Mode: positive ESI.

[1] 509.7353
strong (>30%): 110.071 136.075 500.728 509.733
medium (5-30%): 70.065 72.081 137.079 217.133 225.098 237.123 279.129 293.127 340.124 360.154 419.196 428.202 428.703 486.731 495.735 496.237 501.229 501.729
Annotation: By mass alone: 72.081 C4H10N+, 70.065 C4H8N+. Commonly read as 70.065 (proline immonium), though other structures fit. No formula scored well. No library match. RT = 341 s

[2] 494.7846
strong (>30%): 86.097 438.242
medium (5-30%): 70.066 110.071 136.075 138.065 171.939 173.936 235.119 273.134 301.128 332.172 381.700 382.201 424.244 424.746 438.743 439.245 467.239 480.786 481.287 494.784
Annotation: By mass alone: 86.097 C5H12N+, 70.066 C4H8N+. Commonly read as 86.097 (leucine or isoleucine immonium), 70.066 (proline immonium), though other structures fit. No formula scored well. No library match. RT = 403 s

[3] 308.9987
strong (>30%): 122.071 [C6H8N3+] 138.066 [C6H8N3O+] 171.939 [C5H3BrNO+] 173.937
medium (5-30%): 80.050 [C5H6N+] 95.061 [C5H7N2+] 110.071 [C5H8N3+] 120.056 [C6H6N3+] 121.040 [C6H5N2O+] 123.074 137.082 139.068 143.945 [C4H3BrN+] 145.941 188.966 [C5H6BrN2O+] 229.120 249.850 251.847
Annotation: Tentative composition C11H10BrN4O2+. RT = 325 s.
Ranked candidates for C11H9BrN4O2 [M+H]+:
- N'-(4-bromo-1H-pyrrole-2-carbonyl)pyridine-4-carbohydrazide, O=C(NNC(=O)c1cc(Br)c[nH]1)c1ccncc1, p=0.14
- N'-(4-bromo-1H-pyrrole-2-carbonyl)pyridine-3-carbohydrazide, O=C(NNC(=O)c1cc(Br)c[nH]1)c1cccnc1, p=0.08
- none of these, p=0.78

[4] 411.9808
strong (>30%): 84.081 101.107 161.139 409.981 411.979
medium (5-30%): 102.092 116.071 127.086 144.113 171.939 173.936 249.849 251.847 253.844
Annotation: By mass alone: 161.139 C6H17N4O+, 116.071 C5H10NO2+, 101.107 C5H13N2+, 84.081 C5H10N+. Commonly read as 84.081 (lysine or pipecolate immonium), though other structures fit. No formula scored well. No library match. RT = 332 s

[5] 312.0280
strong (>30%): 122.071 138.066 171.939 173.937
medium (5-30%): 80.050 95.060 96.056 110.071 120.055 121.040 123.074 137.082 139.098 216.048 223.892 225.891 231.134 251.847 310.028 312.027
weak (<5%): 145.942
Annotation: By mass alone: 95.060 C5H7N2+, 80.050 C5H6N+. No formula scored well. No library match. RT = 326 s

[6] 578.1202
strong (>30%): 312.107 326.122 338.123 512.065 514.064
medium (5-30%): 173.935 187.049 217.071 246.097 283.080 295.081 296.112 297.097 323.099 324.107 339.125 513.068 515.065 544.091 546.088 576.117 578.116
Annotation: Tentative formulas, best first: C25H24NO15+ (score 0.09, explains 89%). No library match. RT = 344 s

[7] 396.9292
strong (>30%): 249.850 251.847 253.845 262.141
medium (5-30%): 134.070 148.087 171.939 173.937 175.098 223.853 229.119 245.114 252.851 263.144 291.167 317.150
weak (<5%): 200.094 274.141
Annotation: Likely inorganic or metal-containing ion. RT = 406 s

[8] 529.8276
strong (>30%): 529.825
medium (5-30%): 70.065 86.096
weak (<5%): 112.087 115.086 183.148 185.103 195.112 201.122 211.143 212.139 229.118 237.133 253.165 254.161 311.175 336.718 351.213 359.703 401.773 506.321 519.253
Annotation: By mass alone: 115.086 C5H11N2O+, 86.096 C5H12N+, 70.065 C4H8N+. Commonly read as 86.096 (leucine or isoleucine immonium), 70.065 (proline immonium), though other structures fit. No formula scored well. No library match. RT = 348 s

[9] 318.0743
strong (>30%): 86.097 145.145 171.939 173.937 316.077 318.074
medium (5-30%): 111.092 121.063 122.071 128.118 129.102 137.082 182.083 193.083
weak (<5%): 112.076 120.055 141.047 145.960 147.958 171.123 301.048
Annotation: By mass alone: 111.092 C6H11N2+, 86.097 C5H12N+. Commonly read as 86.097 (leucine or isoleucine immonium), though other structures fit. No formula scored well. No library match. RT = 316 s

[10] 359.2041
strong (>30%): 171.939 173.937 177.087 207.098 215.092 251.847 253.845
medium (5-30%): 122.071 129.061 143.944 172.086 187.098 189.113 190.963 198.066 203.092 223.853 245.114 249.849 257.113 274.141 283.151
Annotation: Ion formula C14H27N6O5+; adduct and structure open. A better scan would help confirm this. Much of the strong signal is not assigned to this ion. RT = 400 s

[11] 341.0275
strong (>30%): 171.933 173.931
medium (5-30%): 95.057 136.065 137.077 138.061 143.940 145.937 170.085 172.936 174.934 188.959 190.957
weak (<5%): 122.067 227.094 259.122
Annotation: Likely inorganic or metal-containing ion. RT = 366 s

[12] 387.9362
strong (>30%): 249.849 [C5H2Br2NO+] 251.847 253.845
medium (5-30%): 122.071 [C6H8N3+] 148.087 [C8H10N3+] 173.937 189.113 201.113 223.853 229.119 231.135 252.851 260.161 277.189 303.167 387.940 [C11H12Br2N5O+ precursor]
weak (<5%): 139.097 [C6H11N4+] 152.087 171.939 [C5H3BrNO+] 241.119 243.135 248.162
Annotation: Tentative composition C11H12Br2N5O+. RT = 421 s

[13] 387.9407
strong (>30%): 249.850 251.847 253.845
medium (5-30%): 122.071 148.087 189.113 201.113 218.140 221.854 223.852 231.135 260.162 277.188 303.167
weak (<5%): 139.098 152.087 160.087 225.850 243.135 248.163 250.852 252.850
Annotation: Tentative composition C11H12Br2N5O+. Much of the strong signal is not assigned to this ion. RT = 458 s

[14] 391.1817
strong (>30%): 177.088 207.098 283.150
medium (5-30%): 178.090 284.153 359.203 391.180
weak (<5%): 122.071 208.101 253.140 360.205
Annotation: Tentative formulas, best first: C17H32N2O4PS+ (score 0.19, explains 92%). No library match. RT = 397 s

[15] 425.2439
strong (>30%): 283.145 [C17H19N2O2+] 425.243 [C25H33N2O4+ precursor]
medium (5-30%): 171.939 173.938 191.081 [C10H11N2O2+] 203.081 [C11H11N2O2+] 229.096 [C13H13N2O2+] 241.098 [C14H13N2O2+] 251.849 253.845 284.146 311.175 [C19H23N2O2+] 341.186 [C20H25N2O3+]
Annotation: Likely formula C25H32N2O4 ([M+H]+, ion C25H33N2O4+). A better scan would help confirm this. RT = 414 s

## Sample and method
Organism or sample type: Axinella (sponge)
Preparation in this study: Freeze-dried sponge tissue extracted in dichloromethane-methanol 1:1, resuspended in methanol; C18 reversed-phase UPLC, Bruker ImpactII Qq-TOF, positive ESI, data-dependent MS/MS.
Run details: material: frozen sponge tissue; method: C18 reversed phase, positive ESI, Bruker ImpactII Qq-TOF; setting: Solomon Islands; extract: dichloromethane-methanol (1:1)
Project: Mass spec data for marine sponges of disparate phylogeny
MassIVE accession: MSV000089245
